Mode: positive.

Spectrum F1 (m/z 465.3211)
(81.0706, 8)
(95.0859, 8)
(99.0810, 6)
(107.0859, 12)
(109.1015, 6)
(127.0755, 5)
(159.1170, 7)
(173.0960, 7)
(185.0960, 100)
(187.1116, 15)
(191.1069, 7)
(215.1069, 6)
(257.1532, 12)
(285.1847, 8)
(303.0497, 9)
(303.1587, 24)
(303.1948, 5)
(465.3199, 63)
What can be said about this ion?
[M+H]+ of C27H44O6; best candidate, uncertain: Ecdysone, CC(C(O)CCC(C)(C)O)C1CCC2(O)C3=CC(=O)C4CC(O)C(O)CC4(C)C3CCC12C. Class: Steroids and steroid derivatives. Energy setting: 27.5.
Peak assignments: 81.0706 C6H9+; 95.0859 C7H11+; 99.0810 C6H11O+; 107.0859 C8H11+; 109.1015 C8H13+; 127.0755 C7H11O2+; 159.1170 C12H15+; 173.0960 C12H13O+; 185.0960 C13H13O+; 187.1116 C13H15O+; 191.1069 C12H15O2+; 215.1069 C14H15O2+; 303.1948 C19H27O3+ (loss of C8H18O3); 465.3199 C27H45O6+ (precursor)
Chance of each structure for C27H44O6 [M+H]+: Ecdysone, CC(C(O)CCC(C)(C)O)C1CCC2(O)C3=CC(=O)C4CC(O)C(O)CC4(C)C3CCC12C (61%); 2-Deoxy-20-hydroxyecdysone, CC(C)(O)CCC(O)C(C)(O)C1CCC2(O)C3=CC(=O)C4CC(O)CCC4(C)C3CCC12C (10%); not listed (29%)

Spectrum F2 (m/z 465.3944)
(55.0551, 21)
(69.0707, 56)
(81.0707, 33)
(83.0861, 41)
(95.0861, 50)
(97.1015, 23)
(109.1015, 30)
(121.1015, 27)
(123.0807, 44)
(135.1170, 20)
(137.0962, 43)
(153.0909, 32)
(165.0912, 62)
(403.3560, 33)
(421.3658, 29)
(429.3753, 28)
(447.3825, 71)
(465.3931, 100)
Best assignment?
C29H53O4+; most likely C29H52O4 as [M+H]+. No structure assigned. Energy setting: 27.5.
Peak assignments: 55.0551 C4H7+; 69.0707 C5H9+; 81.0707 C6H9+; 83.0861 C6H11+; 95.0861 C7H11+; 97.1015 C7H13+; 109.1015 C8H13+; 121.1015 C9H13+; 123.0807 C8H11O+; 135.1170 C10H15+; 137.0962 C9H13O+; 153.0909 C9H13O2+; 165.0912 C10H13O2+; 447.3825 C29H51O3+ (loss of H2O); 465.3931 C29H53O4+ (precursor)
Chance of each structure for C29H52O4 [M+H]+: CC1=C(C)C(O)(C(C)O)C2(CCC(C)(CCCC(C)CCCC(C)CCCC(C)C)O2)C1=O (in silico) (11%); not listed (89%)

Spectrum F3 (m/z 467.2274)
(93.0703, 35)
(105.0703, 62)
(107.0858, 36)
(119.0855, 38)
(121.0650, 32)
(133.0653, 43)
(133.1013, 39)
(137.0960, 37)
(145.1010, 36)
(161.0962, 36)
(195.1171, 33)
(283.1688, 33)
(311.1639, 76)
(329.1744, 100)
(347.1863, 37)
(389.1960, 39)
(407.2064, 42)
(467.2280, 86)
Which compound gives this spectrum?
C24H35O9+; most likely C24H34O9 as [M+H]+. No structure assigned. Energy setting: 27.5.
Peak assignments: 93.0703 C7H9+; 105.0703 C8H9+; 107.0858 C8H11+; 119.0855 C9H11+; 121.0650 C8H9O+; 133.0653 C9H9O+; 133.1013 C10H13+; 137.0960 C9H13O+; 145.1010 C11H13+; 161.0962 C11H13O+; 195.1171 C15H15+; 283.1688 C19H23O2+ (loss of C5H12O7); 329.1744 C20H25O4+ (loss of C4H10O5); 347.1863 C20H27O5+ (loss of C4H8O4); 389.1960 C22H29O6+ (loss of C2H6O3); 407.2064 C22H31O7+ (loss of C2H4O2); 467.2280 C24H35O9+ (precursor)

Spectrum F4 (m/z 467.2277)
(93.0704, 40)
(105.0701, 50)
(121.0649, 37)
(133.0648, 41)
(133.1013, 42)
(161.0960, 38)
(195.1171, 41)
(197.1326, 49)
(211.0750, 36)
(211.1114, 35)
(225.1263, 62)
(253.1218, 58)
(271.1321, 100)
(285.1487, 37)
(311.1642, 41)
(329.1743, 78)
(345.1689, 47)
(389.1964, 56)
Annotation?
C24H35O9+; most likely C24H34O9 as [M+H]+. No structure assigned. Class: Prenol lipids. Energy setting: 27.5.
Peak assignments: 93.0704 C7H9+; 105.0701 C8H9+; 121.0649 C8H9O+; 133.0648 C9H9O+; 133.1013 C10H13+; 161.0960 C11H13O+; 195.1171 C15H15+; 197.1326 C15H17+; 211.0750 C14H11O2+; 211.1114 C15H15O+; 253.1218 C17H17O2+; 271.1321 C17H19O3+ (loss of C7H16O6); 285.1487 C18H21O3+ (loss of C6H14O6); 329.1743 C20H25O4+ (loss of C4H10O5); 345.1689 C20H25O5+ (loss of C4H10O4); 389.1964 C22H29O6+ (loss of C2H6O3)

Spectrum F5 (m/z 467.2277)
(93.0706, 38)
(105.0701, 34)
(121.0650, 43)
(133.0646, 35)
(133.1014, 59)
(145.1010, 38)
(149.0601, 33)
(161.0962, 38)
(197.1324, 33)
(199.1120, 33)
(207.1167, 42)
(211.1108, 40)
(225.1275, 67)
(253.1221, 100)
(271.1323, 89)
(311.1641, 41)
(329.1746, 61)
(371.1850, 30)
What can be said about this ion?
C24H35O9+; most likely C24H34O9 as [M+H]+. No structure assigned. Class: Prenol lipids. Energy setting: 27.5.
Peak assignments: 93.0706 C7H9+; 105.0701 C8H9+; 121.0650 C8H9O+; 133.0646 C9H9O+; 133.1014 C10H13+; 145.1010 C11H13+; 149.0601 C9H9O2+; 161.0962 C11H13O+; 197.1324 C15H17+; 199.1120 C14H15O+; 207.1167 C16H15+; 225.1275 C16H17O+; 253.1221 C17H17O2+; 271.1323 C17H19O3+ (loss of C7H16O6); 329.1746 C20H25O4+ (loss of C4H10O5); 371.1850 C22H27O5+ (loss of C2H8O4)

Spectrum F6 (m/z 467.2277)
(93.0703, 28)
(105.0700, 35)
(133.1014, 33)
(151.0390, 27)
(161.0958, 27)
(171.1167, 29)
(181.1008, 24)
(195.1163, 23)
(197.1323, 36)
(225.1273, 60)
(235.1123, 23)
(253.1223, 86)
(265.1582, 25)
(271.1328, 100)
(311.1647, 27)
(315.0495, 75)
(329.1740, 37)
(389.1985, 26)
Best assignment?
C24H35O9+; most likely C24H34O9 as [M+H]+. No structure assigned. Energy setting: 27.5.
Peak assignments: 93.0703 C7H9+; 105.0700 C8H9+; 133.1014 C10H13+; 151.0390 C8H7O3+; 161.0958 C11H13O+; 171.1167 C13H15+; 181.1008 C14H13+; 195.1163 C15H15+; 197.1323 C15H17+; 225.1273 C16H17O+; 235.1123 C17H15O+; 253.1223 C17H17O2+; 271.1328 C17H19O3+ (loss of C7H16O6); 329.1740 C20H25O4+ (loss of C4H10O5)

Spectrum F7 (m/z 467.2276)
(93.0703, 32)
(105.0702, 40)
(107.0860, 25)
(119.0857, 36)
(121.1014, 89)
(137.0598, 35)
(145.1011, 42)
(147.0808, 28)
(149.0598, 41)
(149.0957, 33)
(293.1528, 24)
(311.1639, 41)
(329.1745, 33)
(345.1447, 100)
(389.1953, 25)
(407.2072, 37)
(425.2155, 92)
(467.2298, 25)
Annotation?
Ion formula probably C24H35O9+. Energy setting: 27.5.
Peak assignments: 93.0703 C7H9+; 105.0702 C8H9+; 107.0860 C8H11+; 119.0857 C9H11+; 121.1014 C9H13+; 137.0598 C8H9O2+; 145.1011 C11H13+; 147.0808 C10H11O+; 149.0598 C9H9O2+; 149.0957 C10H13O+; 329.1745 C20H25O4+ (loss of C4H10O5); 389.1953 C22H29O6+ (loss of C2H6O3); 407.2072 C22H31O7+ (loss of C2H4O2); 467.2298 C24H35O9+ (precursor)

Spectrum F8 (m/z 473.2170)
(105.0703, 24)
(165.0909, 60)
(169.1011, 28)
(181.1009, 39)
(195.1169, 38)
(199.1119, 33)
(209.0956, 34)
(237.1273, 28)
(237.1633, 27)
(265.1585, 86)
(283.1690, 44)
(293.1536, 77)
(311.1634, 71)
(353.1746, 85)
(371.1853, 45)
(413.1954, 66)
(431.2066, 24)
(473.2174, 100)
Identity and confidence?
Ion formula probably C26H33O8+. Class: Prenol lipids. Energy setting: 27.5.
Peak assignments: 105.0703 C8H9+; 165.0909 C10H13O2+; 169.1011 C13H13+; 181.1009 C14H13+; 195.1169 C15H15+; 199.1119 C14H15O+; 209.0956 C15H13O+; 237.1273 C17H17O+; 237.1633 C18H21+; 265.1585 C19H21O+; 283.1690 C19H23O2+ (loss of C7H10O6); 293.1536 C20H21O2+ (loss of C6H12O6); 353.1746 C22H25O4+ (loss of C4H8O4); 371.1853 C22H27O5+ (loss of C4H6O3); 413.1954 C24H29O6+ (loss of C2H4O2); 431.2066 C24H31O7+ (loss of C2H2O); 473.2174 C26H33O8+ (precursor)
Chance of each structure for C26H34O9 [M+H-H2O]+: CC(=O)OCC1=CC2C3C(C)(C)C3(OC(C)=O)C(OC(C)=O)C(C)C2(O)C2C=C(C)C(=O)C2(O)C1 (19%); not listed (81%)

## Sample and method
Species named by the depositors: Taxus wallichiana var. chinensis
Instrument: Q Exactive
Data set: Reference metabolome of Taxus wallichiana var. chinensis, several tissues, redundant spectra removed
